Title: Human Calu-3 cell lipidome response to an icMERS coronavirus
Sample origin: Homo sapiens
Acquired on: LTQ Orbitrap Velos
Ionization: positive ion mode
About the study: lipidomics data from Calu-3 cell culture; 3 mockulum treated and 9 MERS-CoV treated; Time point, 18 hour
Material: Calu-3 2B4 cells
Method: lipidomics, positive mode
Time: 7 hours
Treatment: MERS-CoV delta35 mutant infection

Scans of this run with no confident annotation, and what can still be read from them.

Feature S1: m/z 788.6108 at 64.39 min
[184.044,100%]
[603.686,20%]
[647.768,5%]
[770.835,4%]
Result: Tentative composition C44H87NO8P+. A better scan would help confirm this. (p = 0.69)

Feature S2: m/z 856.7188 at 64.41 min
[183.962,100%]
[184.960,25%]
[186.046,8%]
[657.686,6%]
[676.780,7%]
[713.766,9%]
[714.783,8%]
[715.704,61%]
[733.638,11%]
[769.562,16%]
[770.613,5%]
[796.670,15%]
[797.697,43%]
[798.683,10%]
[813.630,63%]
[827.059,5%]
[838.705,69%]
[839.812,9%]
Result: Tentative composition C50H98NO9+. A better scan would help confirm this.

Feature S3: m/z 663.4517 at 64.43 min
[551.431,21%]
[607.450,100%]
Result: Composition C42H64O4P+; not identified further. A better scan would help confirm this. Much of the strong signal is not assigned to this ion.

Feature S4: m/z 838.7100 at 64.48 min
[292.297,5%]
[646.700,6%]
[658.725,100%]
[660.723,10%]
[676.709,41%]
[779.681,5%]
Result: Composition C50H96NO8+; not identified further. A better scan would help confirm this.

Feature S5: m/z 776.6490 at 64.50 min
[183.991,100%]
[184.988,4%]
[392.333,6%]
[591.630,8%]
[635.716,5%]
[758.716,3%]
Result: Tentative composition C44H91NO7P+.

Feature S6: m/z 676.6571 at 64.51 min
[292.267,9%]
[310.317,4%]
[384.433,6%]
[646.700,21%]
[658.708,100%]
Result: Reads as inorganic or metal-containing ion. A better scan would help confirm this. (p = 0.78)

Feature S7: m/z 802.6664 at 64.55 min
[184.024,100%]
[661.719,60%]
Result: Tentative composition C46H93NO7P+. A better scan would help confirm this.

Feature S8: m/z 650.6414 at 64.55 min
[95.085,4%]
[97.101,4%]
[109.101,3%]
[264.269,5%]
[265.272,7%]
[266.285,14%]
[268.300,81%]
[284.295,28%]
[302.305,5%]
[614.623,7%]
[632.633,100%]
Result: Tentatively the lipid Cer 42:1;O2 (C42H83NO3, [M+H]+). (p = 0.65).
Peaks: 264.269 C18H34N+; 266.285 C18H36N+; 268.300 C18H38N+; 284.295 C18H38NO+; 302.305 C18H40NO2+; 614.623 C42H80NO+; 632.633 C42H82NO2+

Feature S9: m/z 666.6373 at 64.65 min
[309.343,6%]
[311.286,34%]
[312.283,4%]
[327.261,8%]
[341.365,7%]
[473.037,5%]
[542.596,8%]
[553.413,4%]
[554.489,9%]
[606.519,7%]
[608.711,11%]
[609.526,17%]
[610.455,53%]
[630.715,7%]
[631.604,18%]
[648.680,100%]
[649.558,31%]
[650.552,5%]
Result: Tentative composition C42H84NO4+. Much of the strong signal is not assigned to this ion.

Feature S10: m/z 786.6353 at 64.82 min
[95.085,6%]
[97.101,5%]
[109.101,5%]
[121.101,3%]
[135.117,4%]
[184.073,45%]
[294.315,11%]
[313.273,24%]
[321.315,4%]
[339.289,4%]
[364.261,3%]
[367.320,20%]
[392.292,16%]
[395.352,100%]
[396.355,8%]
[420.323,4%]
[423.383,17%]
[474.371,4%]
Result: Tentatively the lipid PE O-40:2 (C45H88NO7P, [M+H]+). (p = 0.55).
Peaks: 95.085 C7H11+; 97.101 C7H13+; 109.101 C8H13+; 135.117 C10H15+; 184.073 C5H15NO4P+; 294.315 C20H40N+; 313.273 C19H37O3+; 321.315 C22H41O+; 367.320 C23H43O3+; 392.292 C20H43NO4P+; 395.352 C25H47O3+; 423.383 C27H51O3+

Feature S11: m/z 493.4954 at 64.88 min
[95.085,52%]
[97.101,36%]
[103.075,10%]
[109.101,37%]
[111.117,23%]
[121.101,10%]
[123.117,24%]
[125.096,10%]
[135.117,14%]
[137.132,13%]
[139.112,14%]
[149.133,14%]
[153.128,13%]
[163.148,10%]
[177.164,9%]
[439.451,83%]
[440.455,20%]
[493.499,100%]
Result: Tentative composition C33H65O2+. A better scan would help confirm this. (p = 0.72).
Peaks: 95.085 C7H11+; 97.101 C7H13+; 103.075 C5H11O2+; 109.101 C8H13+; 111.117 C8H15+; 121.101 C9H13+; 123.117 C9H15+; 125.096 C8H13O+; 135.117 C10H15+; 137.132 C10H17+; 139.112 C9H15O+; 149.133 C11H17+; 153.128 C10H17O+; 163.148 C12H19+; 177.164 C13H21+; 439.451 C29H59O2+; 493.499 C33H65O2+ (precursor)

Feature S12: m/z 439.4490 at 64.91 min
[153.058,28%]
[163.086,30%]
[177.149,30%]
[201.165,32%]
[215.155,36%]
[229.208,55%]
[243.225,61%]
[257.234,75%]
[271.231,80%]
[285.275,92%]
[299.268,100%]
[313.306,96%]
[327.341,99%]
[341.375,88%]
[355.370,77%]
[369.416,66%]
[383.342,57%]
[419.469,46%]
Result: Tentative composition C29H59O2+. A better scan would help confirm this. Much of the strong signal is not assigned to this ion.

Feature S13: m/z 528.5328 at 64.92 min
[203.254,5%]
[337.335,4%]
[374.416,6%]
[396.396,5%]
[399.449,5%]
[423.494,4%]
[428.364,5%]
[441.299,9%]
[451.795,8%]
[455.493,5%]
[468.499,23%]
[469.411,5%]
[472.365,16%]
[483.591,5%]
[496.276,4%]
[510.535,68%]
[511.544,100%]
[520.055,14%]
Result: Tentative composition C33H70NO3+. A better scan would help confirm this. Much of the strong signal is not assigned to this ion.

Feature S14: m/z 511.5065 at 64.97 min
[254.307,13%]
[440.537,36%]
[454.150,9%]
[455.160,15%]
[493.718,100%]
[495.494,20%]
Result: Composition C33H67O3+; not identified further. A better scan would help confirm this.

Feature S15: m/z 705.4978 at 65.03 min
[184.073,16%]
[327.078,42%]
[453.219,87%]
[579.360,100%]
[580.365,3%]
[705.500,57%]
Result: Tentative composition C45H70O4P+. A better scan would help confirm this. (p = 0.71).
Structure candidates for C45H69O4P [M+H]+, most likely first: tris(4-nonylphenyl) phosphate, CCCCCCCCCc1ccc(OP(=O)(Oc2ccc(CCCCCCCCC)cc2)Oc2ccc(CCCCCCCCC)cc2)cc1, p=0.05; tris(2-nonylphenyl) phosphate, CCCCCCCCCc1ccccc1OP(=O)(Oc1ccccc1CCCCCCCCC)Oc1ccccc1CCCCCCCCC, p=0.05; not listed, p=0.90
Peaks: 327.078 C18H16O4P+; 453.219 C27H34O4P+; 579.360 C36H52O4P+; 705.500 C45H70O4P+ (precursor)

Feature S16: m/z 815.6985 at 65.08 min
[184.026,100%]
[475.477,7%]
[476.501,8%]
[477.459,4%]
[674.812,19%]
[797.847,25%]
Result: Tentative composition C47H96N2O6P+. A better scan would help confirm this.

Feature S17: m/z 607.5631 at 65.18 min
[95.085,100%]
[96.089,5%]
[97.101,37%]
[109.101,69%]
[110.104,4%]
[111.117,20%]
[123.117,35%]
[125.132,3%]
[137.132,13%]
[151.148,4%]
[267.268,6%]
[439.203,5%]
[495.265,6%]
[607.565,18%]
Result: Composition C39H75O4+; not identified further. Class: Glycerolipids. (p = 1.00).
Peaks: 95.085 C7H11+; 97.101 C7H13+; 109.101 C8H13+; 111.117 C8H15+; 123.117 C9H15+; 137.132 C10H17+; 151.148 C11H19+; 267.268 C18H35O+; 607.565 C39H75O4+ (precursor)

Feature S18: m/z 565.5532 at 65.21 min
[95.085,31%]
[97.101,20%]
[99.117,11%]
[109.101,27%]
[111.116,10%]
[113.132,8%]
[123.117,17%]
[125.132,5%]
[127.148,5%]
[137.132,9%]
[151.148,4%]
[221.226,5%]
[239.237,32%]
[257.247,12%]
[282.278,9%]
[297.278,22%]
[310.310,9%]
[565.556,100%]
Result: Tentative composition C37H73O3+. Another ion of the same compound would help confirm this. (p = 0.51).
Peaks: 95.085 C7H11+; 97.101 C7H13+; 99.117 C7H15+; 109.101 C8H13+; 111.116 C8H15+; 113.132 C8H17+; 123.117 C9H15+; 125.132 C9H17+; 127.148 C9H19+; 137.132 C10H17+; 151.148 C11H19+; 221.226 C16H29+; 239.237 C16H31O+; 257.247 C16H33O2+; 297.278 C19H37O2+; 565.556 C37H73O3+ (precursor)

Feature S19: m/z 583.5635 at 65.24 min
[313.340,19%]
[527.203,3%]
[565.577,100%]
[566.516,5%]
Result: Tentative composition C37H75O4+. A better scan would help confirm this. Much of the strong signal is not assigned to this ion.

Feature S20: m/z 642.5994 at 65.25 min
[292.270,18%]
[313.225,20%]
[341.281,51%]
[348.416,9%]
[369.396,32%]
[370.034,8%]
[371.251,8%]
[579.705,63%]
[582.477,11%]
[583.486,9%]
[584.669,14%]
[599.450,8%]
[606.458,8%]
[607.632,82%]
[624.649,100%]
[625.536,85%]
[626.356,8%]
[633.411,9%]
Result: Tentative composition C39H80NO5+.

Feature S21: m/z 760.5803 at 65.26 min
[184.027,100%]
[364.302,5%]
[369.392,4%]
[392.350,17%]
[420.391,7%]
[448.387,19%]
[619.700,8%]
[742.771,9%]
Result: Tentative composition C42H83NO8P+. A better scan would help confirm this.

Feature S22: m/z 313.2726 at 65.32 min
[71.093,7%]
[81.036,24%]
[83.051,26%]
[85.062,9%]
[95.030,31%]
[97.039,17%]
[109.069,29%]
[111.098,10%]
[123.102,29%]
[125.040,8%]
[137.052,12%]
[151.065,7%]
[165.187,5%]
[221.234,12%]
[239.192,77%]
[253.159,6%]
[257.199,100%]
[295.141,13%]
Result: Tentative composition C19H37O3+. A better scan would help confirm this. Much of the strong signal is not assigned to this ion.

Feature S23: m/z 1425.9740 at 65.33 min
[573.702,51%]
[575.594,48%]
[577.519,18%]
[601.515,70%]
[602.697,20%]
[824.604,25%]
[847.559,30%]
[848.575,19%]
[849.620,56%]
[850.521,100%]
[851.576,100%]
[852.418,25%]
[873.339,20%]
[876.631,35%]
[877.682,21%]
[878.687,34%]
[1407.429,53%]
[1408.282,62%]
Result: Tentative composition C77H144NaO17P2+. A better scan would help confirm this. Much of the strong signal is not assigned to this ion.

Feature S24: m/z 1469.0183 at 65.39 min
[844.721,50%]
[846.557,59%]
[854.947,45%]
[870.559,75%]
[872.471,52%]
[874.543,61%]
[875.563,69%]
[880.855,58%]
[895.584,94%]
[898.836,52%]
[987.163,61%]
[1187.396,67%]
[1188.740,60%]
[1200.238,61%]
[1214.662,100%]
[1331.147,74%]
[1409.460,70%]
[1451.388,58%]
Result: Tentative composition C81H148NO17P2+. A better scan would help confirm this. Much of the strong signal is not assigned to this ion.

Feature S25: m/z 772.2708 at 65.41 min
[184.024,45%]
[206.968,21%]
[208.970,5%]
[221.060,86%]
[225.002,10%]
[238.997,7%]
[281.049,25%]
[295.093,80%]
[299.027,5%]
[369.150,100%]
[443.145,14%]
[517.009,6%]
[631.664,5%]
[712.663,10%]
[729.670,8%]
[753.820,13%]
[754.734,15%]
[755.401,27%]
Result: Reads as siloxane background ion. A better scan would help confirm this. (p = 0.93)
